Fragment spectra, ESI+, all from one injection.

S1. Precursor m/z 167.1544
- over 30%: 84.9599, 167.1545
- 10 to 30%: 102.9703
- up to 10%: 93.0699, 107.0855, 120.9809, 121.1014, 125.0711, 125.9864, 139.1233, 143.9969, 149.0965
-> Tentative composition C10H19N2+. This spectrum alone may not be enough to confirm it. Elutes at 36 s.

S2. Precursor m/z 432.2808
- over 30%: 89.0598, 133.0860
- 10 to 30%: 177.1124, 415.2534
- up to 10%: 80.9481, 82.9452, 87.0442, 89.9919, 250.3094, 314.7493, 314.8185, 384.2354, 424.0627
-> [M+NH4]+ of C18H38O10, probably Nonaethylene glycol, OCCOCCOCCOCCOCCOCCOCCOCCOCCO. Class: Organooxygen compounds. Elutes at 224 s.
Peaks: m/z 87.0442 C4H7O2+; m/z 89.0598 C4H9O2+ from *CCOCCO; m/z 133.0860 C6H13O3+ from *CCOCCOCCO; m/z 177.1124 C8H17O4+ from *CCOCCOCCOCCO; m/z 415.2534 C18H39O10+ (loss of NH3)
Ranked candidates for C18H38O10 [M+NH4]+: Nonaethylene glycol, OCCOCCOCCOCCOCCOCCOCCOCCOCCO, p=87%; other, p=13%

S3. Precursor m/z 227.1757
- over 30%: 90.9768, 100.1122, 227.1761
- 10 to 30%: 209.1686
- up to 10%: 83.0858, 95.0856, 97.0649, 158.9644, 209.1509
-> Tentatively 1,8-diazacyclotetradecane-2,7-dione, O=C1CCCCC(=O)NCCCCCCN1 (C12H22N2O2, [M+H]+). Elutes at 437 s.
Peaks: m/z 83.0858 C6H11+; m/z 100.1122 C6H14N+; m/z 227.1761 C12H23N2O2+ (precursor)
Ranked candidates for C12H22N2O2 [M+H]+: 1,8-diazacyclotetradecane-2,7-dione, O=C1CCCCC(=O)NCCCCCCN1, p=51%; other, p=49%

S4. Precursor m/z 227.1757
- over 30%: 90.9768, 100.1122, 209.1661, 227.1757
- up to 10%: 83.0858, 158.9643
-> Tentatively 1,8-diazacyclotetradecane-2,7-dione, O=C1CCCCC(=O)NCCCCCCN1 (C12H22N2O2, [M+H]+). Elutes at 496 s.
Peaks: m/z 83.0858 C6H11+; m/z 100.1122 C6H14N+; m/z 209.1661 C12H21N2O+ (loss of H2O); m/z 227.1757 C12H23N2O2+ (precursor)
Ranked candidates for C12H22N2O2 [M+H]+: 1,8-diazacyclotetradecane-2,7-dione, O=C1CCCCC(=O)NCCCCCCN1, p=52%; other, p=48%

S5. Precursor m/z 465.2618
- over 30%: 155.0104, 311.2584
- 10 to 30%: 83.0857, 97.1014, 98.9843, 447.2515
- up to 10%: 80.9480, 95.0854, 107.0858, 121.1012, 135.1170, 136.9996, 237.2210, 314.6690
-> A weak lead: LPG 16:1, C22H43O9P, [M+H-H2O]+. Elutes at 537 s.
Peaks: m/z 83.0857 C6H11+; m/z 95.0854 C7H11+; m/z 97.1014 C7H13+; m/z 98.9843 H4O4P+; m/z 121.1012 C9H13+; m/z 135.1170 C10H15+; m/z 136.9996 C3H6O4P+; m/z 155.0104 C3H8O5P+; m/z 237.2210 C16H29O+; m/z 311.2584 C19H35O3+; m/z 447.2515 C22H40O7P+ (loss of H2O)

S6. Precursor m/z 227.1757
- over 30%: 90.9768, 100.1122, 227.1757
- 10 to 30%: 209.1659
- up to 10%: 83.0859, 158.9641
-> Tentatively 1,8-diazacyclotetradecane-2,7-dione, O=C1CCCCC(=O)NCCCCCCN1 (C12H22N2O2, [M+H]+). Elutes at 550 s.
Peaks: m/z 83.0859 C6H11+; m/z 100.1122 C6H14N+; m/z 209.1659 C12H21N2O+ (loss of H2O); m/z 227.1757 C12H23N2O2+ (precursor)
Ranked candidates for C12H22N2O2 [M+H]+: 1,8-diazacyclotetradecane-2,7-dione, O=C1CCCCC(=O)NCCCCCCN1, p=52%; other, p=48%

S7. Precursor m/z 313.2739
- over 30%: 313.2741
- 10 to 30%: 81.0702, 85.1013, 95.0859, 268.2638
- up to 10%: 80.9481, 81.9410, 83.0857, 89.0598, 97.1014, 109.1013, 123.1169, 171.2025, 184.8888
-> Composition C19H37O3+; not identified further. Elutes at 585 s.
Peaks: m/z 81.0702 C6H9+; m/z 83.0857 C6H11+; m/z 85.1013 C6H13+; m/z 95.0859 C7H11+; m/z 97.1014 C7H13+; m/z 109.1013 C8H13+; m/z 123.1169 C9H15+; m/z 313.2741 C19H37O3+ (precursor)

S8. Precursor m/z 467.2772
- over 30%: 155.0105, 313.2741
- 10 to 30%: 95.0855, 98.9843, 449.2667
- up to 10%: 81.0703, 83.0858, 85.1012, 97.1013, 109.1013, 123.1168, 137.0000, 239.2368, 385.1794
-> Tentative composition C22H44O8P+. Elutes at 588 s.
Peaks: m/z 81.0703 C6H9+; m/z 83.0858 C6H11+; m/z 85.1012 C6H13+; m/z 95.0855 C7H11+; m/z 98.9843 H4O4P+; m/z 109.1013 C8H13+; m/z 155.0105 C3H8O5P+; m/z 313.2741 C19H37O3+; m/z 449.2667 C22H42O7P+ (loss of H2O)

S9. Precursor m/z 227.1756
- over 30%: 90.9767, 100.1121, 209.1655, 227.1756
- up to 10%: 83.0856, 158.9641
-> Tentatively 1,8-diazacyclotetradecane-2,7-dione, O=C1CCCCC(=O)NCCCCCCN1 (C12H22N2O2, [M+H]+). This scan alone may not settle the call. Elutes at 593 s.
Peaks: m/z 83.0856 C6H11+; m/z 100.1121 C6H14N+; m/z 209.1655 C12H21N2O+ (loss of H2O); m/z 227.1756 C12H23N2O2+ (precursor)
Ranked candidates for C12H22N2O2 [M+H]+: 1,8-diazacyclotetradecane-2,7-dione, O=C1CCCCC(=O)NCCCCCCN1, p=59%; other, p=41%

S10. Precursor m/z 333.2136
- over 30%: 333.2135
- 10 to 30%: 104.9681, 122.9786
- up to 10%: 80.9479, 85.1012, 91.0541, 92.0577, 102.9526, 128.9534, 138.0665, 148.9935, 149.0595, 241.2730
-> Small ions: 91.0541 C7H7+, 85.1012 C6H13+. Commonly read as 91.0541 (benzyl or tropylium), though other structures fit. Elutes at 606 s.

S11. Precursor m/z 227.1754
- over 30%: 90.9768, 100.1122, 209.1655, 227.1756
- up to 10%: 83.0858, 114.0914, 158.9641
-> Tentatively 1,8-diazacyclotetradecane-2,7-dione, O=C1CCCCC(=O)NCCCCCCN1 (C12H22N2O2, [M+H]+). This scan alone may not settle the call. Elutes at 641 s.
Peaks: m/z 83.0858 C6H11+; m/z 100.1122 C6H14N+; m/z 114.0914 C6H12NO+; m/z 209.1655 C12H21N2O+ (loss of H2O); m/z 227.1756 C12H23N2O2+ (precursor)
Ranked candidates for C12H22N2O2 [M+H]+: 1,8-diazacyclotetradecane-2,7-dione, O=C1CCCCC(=O)NCCCCCCN1, p=59%; other, p=41%

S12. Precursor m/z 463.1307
- over 30%: 223.0641, 225.0433, 299.0619
- 10 to 30%: 91.0573, 167.0555, 227.0225, 281.0515, 285.0101, 314.6806, 314.7203, 355.0715
- up to 10%: 149.0450, 223.0433, 314.7559
-> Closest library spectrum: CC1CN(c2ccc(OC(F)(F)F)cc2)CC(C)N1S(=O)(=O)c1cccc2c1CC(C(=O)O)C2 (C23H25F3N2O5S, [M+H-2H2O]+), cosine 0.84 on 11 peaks; too weak to name it. Small ions: 149.0450 C5H9O5+. Elutes at 649 s.

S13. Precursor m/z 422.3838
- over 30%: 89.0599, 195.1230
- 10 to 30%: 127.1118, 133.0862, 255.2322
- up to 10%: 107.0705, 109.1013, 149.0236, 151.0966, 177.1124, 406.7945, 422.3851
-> Tentatively 2-[2-[2-(2-pentadecoxyethoxy)ethoxy]ethoxy]ethanol, CCCCCCCCCCCCCCCOCCOCCOCCOCCO or a related isomer (C23H48O5, [M+NH4]+). Elutes at 656 s.
Peaks: m/z 107.0705 C4H11O3+; m/z 109.1013 C8H13+; m/z 127.1118 C8H15O+; m/z 195.1230 C8H19O5+; m/z 422.3851 C23H52NO5+ (precursor)
Ranked candidates for C23H48O5 [M+NH4]+: 2-[2-[2-(2-pentadecoxyethoxy)ethoxy]ethoxy]ethanol, CCCCCCCCCCCCCCCOCCOCCOCCOCCO, p=52%; CC(C)CCCC(C)CCCC(C)CCOCCOCCOCCOCCO, p=5%; other, p=43%

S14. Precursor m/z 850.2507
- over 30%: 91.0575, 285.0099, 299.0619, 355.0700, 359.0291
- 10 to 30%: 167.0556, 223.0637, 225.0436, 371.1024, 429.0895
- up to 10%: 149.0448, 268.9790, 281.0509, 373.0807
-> Likely siloxane background ion. Elutes at 660 s.

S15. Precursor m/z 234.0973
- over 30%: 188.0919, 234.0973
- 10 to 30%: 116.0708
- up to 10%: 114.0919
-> Ion C9H16NO6+, likely [M+H]+ of C9H15NO6; structure open. Class: Carboxylic acids and derivatives. Elutes at 720 s.
Peaks: m/z 116.0708 C5H10NO2+; m/z 188.0919 C8H14NO4+ (loss of CH2O2); m/z 234.0973 C9H16NO6+ (precursor)

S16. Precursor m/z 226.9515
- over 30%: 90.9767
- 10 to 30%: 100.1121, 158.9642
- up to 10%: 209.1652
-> Likely inorganic or metal-containing ion. Elutes at 735 s.

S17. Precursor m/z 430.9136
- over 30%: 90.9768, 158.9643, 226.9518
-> Likely inorganic or metal-containing ion. Elutes at 780 s.

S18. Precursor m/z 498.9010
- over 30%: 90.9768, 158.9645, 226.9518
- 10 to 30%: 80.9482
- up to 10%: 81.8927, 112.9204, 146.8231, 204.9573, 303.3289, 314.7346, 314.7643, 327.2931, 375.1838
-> Probably not a sample metabolite as such: salt cluster ion, C7H3O10F6Na6+. Elutes at 780 s.

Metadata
Acquired on: Q Exactive
Sample metadata: run type: blank; method: Q Exactive
Study: 220420 PcuspJA EnvMetabOrbi
